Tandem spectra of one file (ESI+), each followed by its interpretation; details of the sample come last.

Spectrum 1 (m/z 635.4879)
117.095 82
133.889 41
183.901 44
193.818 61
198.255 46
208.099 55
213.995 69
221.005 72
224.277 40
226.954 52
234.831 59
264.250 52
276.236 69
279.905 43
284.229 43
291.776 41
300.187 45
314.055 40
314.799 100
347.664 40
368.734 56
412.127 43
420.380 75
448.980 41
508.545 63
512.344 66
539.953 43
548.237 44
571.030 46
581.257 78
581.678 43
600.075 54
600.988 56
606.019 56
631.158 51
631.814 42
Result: Reads as multiply charged ion. Another ion of the same compound would help confirm this. Estimated probability 0.90. The spectrum may be mixed. RT = 11.6 min Collision energy 15.

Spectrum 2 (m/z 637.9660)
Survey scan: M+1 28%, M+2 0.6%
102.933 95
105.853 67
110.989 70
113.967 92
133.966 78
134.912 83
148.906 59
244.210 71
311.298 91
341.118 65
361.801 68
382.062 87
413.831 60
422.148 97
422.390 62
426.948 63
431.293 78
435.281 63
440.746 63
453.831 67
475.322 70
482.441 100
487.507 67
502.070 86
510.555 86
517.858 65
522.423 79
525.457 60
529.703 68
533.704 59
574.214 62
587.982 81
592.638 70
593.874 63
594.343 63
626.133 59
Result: Reads as multiply charged ion. Another ion of the same compound would help confirm this. Estimated probability 0.90. RT = 11.6 min Collision energy 15.

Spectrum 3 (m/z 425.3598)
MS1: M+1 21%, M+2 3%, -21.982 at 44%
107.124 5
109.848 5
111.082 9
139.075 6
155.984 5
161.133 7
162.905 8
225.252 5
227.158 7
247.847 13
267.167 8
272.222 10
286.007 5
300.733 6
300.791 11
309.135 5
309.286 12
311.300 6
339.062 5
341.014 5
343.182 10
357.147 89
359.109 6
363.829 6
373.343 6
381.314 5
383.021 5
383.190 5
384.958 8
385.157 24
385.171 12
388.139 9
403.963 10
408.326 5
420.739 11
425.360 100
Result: By mass alone: 161.133 C12H17+, 111.082 C7H11O+. No formula scored well. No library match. RT = 11.6 min Collision energy 15.

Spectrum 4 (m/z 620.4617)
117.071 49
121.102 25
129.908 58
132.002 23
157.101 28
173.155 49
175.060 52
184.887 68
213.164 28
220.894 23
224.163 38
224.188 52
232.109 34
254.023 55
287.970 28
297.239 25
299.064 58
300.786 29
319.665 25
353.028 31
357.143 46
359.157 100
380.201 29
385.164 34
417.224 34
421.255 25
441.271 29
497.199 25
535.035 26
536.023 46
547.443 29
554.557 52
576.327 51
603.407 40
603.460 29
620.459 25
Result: By mass alone: 173.155 C10H21O2+, 121.102 C9H13+, 117.071 C9H9+. No formula scored well. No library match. The spectrum may be mixed. RT = 11.6 min Collision energy 15.

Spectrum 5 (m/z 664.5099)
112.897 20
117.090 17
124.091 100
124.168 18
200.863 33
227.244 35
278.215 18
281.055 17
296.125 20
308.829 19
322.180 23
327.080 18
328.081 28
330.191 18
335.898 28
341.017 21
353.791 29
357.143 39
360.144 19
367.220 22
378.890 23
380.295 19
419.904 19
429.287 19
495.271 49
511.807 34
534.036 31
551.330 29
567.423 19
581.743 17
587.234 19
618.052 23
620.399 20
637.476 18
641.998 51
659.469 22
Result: Reads as multiply charged ion. Another ion of the same compound would help confirm this. Estimated probability 0.90. The spectrum may be mixed. RT = 11.9 min Collision energy 15.

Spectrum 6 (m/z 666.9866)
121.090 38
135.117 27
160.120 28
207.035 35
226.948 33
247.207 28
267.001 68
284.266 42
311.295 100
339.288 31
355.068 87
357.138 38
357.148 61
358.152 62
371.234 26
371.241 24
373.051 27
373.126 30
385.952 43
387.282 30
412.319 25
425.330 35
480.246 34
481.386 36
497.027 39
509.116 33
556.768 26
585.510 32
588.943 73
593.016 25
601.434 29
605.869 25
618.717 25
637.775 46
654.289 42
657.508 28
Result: Losses from the precursor: C6H6 to 588.943. By mass alone: 135.117 C10H15+. No formula scored well. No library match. The spectrum may be mixed. RT = 12.0 min Collision energy 15.

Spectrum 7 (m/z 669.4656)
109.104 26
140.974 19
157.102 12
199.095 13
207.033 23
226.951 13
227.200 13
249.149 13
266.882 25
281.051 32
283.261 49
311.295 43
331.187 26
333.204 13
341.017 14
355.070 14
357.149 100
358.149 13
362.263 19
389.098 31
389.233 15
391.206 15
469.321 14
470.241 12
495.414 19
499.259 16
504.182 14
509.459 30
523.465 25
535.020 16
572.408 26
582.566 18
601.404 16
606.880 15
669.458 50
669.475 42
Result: By mass alone: 157.102 C12H13+. No formula scored well. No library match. The spectrum may be mixed. RT = 12.2 min Collision energy 15.

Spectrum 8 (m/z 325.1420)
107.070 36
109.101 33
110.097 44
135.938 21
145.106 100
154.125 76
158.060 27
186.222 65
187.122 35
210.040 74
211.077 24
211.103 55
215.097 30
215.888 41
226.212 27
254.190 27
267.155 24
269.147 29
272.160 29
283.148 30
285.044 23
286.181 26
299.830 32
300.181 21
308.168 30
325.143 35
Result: By mass alone: 110.097 C7H12N+, 109.101 C8H13+, 107.070 C4H11O3+. No formula scored well. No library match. RT = 12.2 min Collision energy 15.

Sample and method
MS platform: Waters SYNAPT G2-S
